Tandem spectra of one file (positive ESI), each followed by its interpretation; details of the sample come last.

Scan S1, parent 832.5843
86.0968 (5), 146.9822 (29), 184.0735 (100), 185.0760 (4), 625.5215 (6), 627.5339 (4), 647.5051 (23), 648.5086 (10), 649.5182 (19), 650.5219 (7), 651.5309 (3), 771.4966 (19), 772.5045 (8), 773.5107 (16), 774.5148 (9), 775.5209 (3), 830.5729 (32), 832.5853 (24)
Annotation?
Likely the lipid PC 40:7 (C48H82NO8P, [M+H]+). This scan alone may not settle the call. Estimated probability 0.79. RT = 9.5 min.
Fragment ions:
- m/z 832.5853 C48H83NO8P+ precursor
- m/z 773.5107 C45H74O8P+
- m/z 625.5215 C41H69O4+
- m/z 86.0968 C5H12N+

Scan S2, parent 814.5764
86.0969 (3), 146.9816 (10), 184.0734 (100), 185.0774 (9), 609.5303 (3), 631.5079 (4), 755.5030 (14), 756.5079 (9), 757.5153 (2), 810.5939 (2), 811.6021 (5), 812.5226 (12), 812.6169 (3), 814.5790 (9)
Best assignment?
Best ion formula, uncertain: C46H82NNaO7P+. Another ion of the same compound would help confirm this. Estimated probability 0.61. RT = 9.7 min.
Fragment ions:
- m/z 814.5790 C46H82NNaO7P+ precursor
- m/z 146.9816 C2H5NaO4P+

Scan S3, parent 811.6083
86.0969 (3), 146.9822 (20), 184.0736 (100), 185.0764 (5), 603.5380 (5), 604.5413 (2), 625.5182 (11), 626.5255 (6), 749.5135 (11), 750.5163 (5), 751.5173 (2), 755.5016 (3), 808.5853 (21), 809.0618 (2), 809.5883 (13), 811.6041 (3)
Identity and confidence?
Likely the lipid PC 38:4 (C46H84NO8P, [M+H]+). The selected precursor is its M+1 isotope peak. Estimated probability 0.83. RT = 9.6 min

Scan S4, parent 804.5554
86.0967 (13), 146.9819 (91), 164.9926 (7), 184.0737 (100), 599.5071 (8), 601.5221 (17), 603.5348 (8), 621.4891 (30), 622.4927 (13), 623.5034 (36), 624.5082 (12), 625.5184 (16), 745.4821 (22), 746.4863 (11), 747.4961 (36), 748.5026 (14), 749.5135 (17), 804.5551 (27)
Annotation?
Likely the lipid PC 38:7 (C46H78NO8P, [M+H]+). This scan alone may not settle the call. Estimated probability 0.74. RT = 9.5 min.
Fragment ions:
- m/z 804.5551 C46H79NO8P+ precursor
- m/z 747.4961 C43H72O8P+
- m/z 745.4821 C43H70O8P+
- m/z 621.4891 C41H65O4+
- m/z 603.5348 C39H71O4+
- m/z 86.0967 C5H12N+

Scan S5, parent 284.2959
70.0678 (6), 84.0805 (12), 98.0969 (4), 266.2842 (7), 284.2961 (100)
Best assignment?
C18H38NO+; most likely C18H37NO as [M+H]+. No structure assigned. Estimated probability 0.90. RT = 9.2 min.
Ranked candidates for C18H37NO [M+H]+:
- 1-piperidin-2-yltridecan-1-ol, CCCCCCCCCCCCC(O)C1CCCCN1 (7%)
- other (93%)
Fragment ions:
- m/z 284.2961 C18H38NO+ precursor
- m/z 266.2842 C18H36N+
- m/z 98.0969 C6H12N+
- m/z 84.0805 C5H10N+

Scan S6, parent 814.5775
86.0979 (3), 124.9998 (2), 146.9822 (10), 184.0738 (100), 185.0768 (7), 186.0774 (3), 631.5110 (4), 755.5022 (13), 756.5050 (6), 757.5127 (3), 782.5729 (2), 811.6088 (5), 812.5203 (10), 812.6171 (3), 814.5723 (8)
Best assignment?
Best ion formula, uncertain: C46H82NNaO7P+. Another ion of the same compound would help confirm this. Estimated probability 0.67. RT = 9.6 min.
Fragment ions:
- m/z 814.5723 C46H82NNaO7P+ precursor
- m/z 755.5022 C43H73NaO7P+
- m/z 631.5110 C43H67O3+
- m/z 146.9822 C2H5NaO4P+

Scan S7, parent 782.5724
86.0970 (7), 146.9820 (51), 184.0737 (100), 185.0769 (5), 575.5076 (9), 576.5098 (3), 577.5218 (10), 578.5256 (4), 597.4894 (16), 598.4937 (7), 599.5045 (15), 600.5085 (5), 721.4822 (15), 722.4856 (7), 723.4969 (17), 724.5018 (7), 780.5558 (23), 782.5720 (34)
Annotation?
Best ion formula, uncertain: C44H81NO8P+. Class: Glycerophospholipids. Estimated probability 0.70. RT = 9.4 min.
Fragment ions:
- m/z 782.5720 C44H81NO8P+ precursor
- m/z 723.4969 C41H72O8P+
- m/z 599.5045 C39H67O4+
- m/z 597.4894 C39H65O4+
- m/z 86.0970 C5H12N+

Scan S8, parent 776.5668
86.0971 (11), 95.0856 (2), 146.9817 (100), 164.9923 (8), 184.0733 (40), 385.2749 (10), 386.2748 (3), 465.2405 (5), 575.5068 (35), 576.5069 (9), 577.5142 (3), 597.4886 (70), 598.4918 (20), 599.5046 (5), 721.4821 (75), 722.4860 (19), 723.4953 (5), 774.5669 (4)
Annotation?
Best ion formula, uncertain: C45H79NO7P+. Much of the strong signal is not assigned to this ion. RT = 9.7 min

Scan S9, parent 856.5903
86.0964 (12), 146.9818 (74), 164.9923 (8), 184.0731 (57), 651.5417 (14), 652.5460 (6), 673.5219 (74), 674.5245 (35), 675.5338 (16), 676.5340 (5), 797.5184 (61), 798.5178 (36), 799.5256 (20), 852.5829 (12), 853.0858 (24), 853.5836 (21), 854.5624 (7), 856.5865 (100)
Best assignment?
Tentatively the lipid PC 40:6 (C48H84NO8P, [M+Na]+). Estimated probability 0.54. RT = 9.4 min.
Fragment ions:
- m/z 856.5865 C48H84NNaO8P+ precursor
- m/z 798.5178 C45H76NaO8P+•
- m/z 673.5219 C45H69O4+
- m/z 651.5417 C38H77NaO4P+
- m/z 164.9923 C2H7NaO5P+
- m/z 146.9818 C2H5NaO4P+
- m/z 86.0964 C5H12N+

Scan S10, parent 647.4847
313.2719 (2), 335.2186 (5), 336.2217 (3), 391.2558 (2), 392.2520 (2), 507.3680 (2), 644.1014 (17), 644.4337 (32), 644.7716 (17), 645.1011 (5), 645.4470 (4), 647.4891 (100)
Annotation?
Best ion formula, uncertain: C37H68NaO7+. This scan alone may not settle the call. RT = 9.8 min

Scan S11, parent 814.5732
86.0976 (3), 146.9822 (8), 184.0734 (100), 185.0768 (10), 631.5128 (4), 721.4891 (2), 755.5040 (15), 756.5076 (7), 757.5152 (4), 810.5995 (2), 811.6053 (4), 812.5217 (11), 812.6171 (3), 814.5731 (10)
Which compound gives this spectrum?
Best ion formula, uncertain: C46H82NNaO7P+. Another ion of the same compound would help confirm this. Estimated probability 0.82. RT = 9.7 min.
Fragment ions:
- m/z 814.5731 C46H82NNaO7P+ precursor
- m/z 146.9822 C2H5NaO4P+

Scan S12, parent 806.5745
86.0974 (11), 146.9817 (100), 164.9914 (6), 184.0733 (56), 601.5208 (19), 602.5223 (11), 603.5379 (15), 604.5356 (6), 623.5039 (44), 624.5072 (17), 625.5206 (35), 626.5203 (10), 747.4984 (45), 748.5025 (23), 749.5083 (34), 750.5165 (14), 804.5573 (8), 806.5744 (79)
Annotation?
Composition C46H81NO8P+; not identified further. Class: Glycerophospholipids. Estimated probability 0.95. RT = 10.1 min.
Fragment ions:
- m/z 806.5744 C46H81NO8P+ precursor
- m/z 749.5083 C43H74O8P+
- m/z 748.5025 C43H73O8P+•
- m/z 747.4984 C43H72O8P+
- m/z 625.5206 C41H69O4+
- m/z 602.5223 C39H70O4+•
- m/z 86.0974 C5H12N+

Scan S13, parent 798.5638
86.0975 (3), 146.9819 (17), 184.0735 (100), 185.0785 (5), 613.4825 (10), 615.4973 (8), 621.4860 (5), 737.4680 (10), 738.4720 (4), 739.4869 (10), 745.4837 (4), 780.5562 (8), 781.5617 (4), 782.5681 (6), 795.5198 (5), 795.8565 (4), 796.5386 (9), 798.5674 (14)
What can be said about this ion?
Likely the lipid PC 36:4;O (C44H80NO9P, [M+H]+). Estimated probability 0.77. RT = 9.6 min.
Fragment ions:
- m/z 798.5674 C44H81NO9P+ precursor
- m/z 780.5562 C44H79NO8P+
- m/z 739.4869 C41H72O9P+
- m/z 615.4973 C39H67O5+

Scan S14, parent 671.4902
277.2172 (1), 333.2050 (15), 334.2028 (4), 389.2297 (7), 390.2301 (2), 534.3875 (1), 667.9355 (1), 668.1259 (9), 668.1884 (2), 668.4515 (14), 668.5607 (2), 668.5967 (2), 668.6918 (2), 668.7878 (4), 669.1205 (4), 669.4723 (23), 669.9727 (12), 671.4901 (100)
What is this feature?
C39H68NaO7+; most likely C39H68O7 as [M+Na]+. No structure assigned. RT = 10.1 min

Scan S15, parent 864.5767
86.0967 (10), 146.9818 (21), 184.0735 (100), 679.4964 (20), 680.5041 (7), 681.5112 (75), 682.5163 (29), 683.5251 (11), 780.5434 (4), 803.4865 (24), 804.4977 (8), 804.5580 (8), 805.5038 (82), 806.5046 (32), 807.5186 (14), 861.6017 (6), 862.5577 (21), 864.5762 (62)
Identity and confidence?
Best ion formula, uncertain: C46H84NNaO10P+. Estimated probability 0.65. RT = 9.4 min.
Fragment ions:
- m/z 864.5762 C46H84NNaO10P+ precursor
- m/z 807.5186 C43H77NaO10P+
- m/z 679.4964 C43H67O6+
- m/z 146.9818 C2H5NaO4P+
- m/z 86.0967 C5H12N+

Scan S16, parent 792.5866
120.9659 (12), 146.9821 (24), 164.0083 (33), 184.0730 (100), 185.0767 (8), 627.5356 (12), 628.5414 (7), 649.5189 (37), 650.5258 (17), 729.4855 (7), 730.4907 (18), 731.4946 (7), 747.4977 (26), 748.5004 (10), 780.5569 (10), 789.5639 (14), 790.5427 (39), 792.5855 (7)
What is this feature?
Best ion formula, uncertain: C46H83NO7P+. This scan alone may not settle the call. RT = 9.6 min

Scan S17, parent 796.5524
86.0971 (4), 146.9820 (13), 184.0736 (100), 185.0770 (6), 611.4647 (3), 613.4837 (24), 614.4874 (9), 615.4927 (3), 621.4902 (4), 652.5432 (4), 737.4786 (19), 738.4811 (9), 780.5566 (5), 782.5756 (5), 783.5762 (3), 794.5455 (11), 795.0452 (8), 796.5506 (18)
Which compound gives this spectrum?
Best ion formula, uncertain: C42H80NNaO9P+. Estimated probability 0.64. RT = 9.0 min.
Fragment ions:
- m/z 796.5506 C42H80NNaO9P+ precursor
- m/z 146.9820 C2H5NaO4P+

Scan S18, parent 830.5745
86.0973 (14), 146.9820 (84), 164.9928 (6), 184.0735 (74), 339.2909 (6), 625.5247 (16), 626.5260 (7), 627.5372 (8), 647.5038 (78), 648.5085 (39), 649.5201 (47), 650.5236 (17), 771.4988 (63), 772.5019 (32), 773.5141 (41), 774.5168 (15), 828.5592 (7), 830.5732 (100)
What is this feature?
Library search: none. No confident formula. Losses from the precursor: C3H9N to 771.4988. Small ions: 86.0973 C5H12N+. RT = 9.1 min

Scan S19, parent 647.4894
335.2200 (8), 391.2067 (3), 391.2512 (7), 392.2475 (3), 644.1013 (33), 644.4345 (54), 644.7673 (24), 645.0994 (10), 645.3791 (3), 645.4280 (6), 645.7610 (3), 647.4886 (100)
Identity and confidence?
Best ion formula, uncertain: C37H68NaO7+. This scan alone may not settle the call. Much of the strong signal is not assigned to this ion. RT = 9.7 min

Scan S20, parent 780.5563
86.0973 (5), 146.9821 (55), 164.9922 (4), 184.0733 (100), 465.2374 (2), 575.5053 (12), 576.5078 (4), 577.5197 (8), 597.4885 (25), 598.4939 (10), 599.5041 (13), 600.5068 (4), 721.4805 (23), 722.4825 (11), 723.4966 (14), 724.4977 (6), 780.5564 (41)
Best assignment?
Best ion formula, uncertain: C42H80NNaO8P+. Class: Glycerophospholipids. Estimated probability 0.62. RT = 10.0 min.
Fragment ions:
- m/z 780.5564 C42H80NNaO8P+ precursor
- m/z 721.4805 C39H71NaO8P+
- m/z 146.9821 C2H5NaO4P+
- m/z 86.0973 C5H12N+

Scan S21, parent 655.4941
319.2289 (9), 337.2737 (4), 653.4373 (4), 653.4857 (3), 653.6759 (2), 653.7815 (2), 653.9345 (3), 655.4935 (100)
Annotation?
Best ion formula, uncertain: C39H68NaO6+. This scan alone may not settle the call. RT = 9.9 min

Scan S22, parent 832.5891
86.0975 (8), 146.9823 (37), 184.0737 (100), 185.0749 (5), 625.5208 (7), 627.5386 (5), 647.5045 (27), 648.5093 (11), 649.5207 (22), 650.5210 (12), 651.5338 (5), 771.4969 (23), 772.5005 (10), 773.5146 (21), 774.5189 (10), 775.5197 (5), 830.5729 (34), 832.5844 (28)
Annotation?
C48H83NO8P+; most likely C48H82NO8P as [M+H]+. No structure assigned. This scan alone may not settle the call. Estimated probability 0.83. RT = 9.6 min.
Fragment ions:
- m/z 832.5844 C48H83NO8P+ precursor
- m/z 773.5146 C45H74O8P+
- m/z 649.5207 C43H69O4+
- m/z 625.5208 C41H69O4+

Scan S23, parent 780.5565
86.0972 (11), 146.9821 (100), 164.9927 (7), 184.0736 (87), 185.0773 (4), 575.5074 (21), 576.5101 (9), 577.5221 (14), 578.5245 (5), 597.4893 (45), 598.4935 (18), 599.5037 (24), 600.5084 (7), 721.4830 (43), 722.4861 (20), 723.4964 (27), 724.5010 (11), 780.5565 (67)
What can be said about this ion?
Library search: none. No confident formula. Losses from the precursor: C3H9N to 721.4830. Small ions: 86.0972 C5H12N+. RT = 9.4 min

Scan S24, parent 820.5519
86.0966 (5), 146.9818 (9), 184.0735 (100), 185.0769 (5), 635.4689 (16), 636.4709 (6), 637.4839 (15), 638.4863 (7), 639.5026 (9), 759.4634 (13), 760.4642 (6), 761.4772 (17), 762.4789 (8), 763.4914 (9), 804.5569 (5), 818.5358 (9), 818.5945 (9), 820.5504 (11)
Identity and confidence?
Best ion formula, uncertain: C44H80NNaO9P+. Estimated probability 0.81. RT = 9.1 min.
Fragment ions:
- m/z 820.5504 C44H80NNaO9P+ precursor
- m/z 635.4689 C41H63O5+
- m/z 146.9818 C2H5NaO4P+
- m/z 86.0966 C5H12N+

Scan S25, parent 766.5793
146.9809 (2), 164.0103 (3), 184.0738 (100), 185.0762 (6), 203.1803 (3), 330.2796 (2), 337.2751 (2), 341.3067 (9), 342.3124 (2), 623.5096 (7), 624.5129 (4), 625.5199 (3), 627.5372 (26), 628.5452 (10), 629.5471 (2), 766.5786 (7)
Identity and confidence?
Best ion formula, uncertain: C44H81NO7P+. Estimated probability 0.87. RT = 9.9 min.
Fragment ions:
- m/z 766.5786 C44H81NO7P+ precursor
- m/z 628.5452 C37H75NO4P+
- m/z 627.5372 C41H71O4+
- m/z 624.5129 C37H71NO4P+

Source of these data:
Species: Mus musculus
Mass spectrometer: impact
Preparation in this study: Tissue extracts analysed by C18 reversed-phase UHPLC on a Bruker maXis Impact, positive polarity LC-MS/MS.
Method: C18 RP-UHPLC positive maXis Impact
Material: uterus
Tags: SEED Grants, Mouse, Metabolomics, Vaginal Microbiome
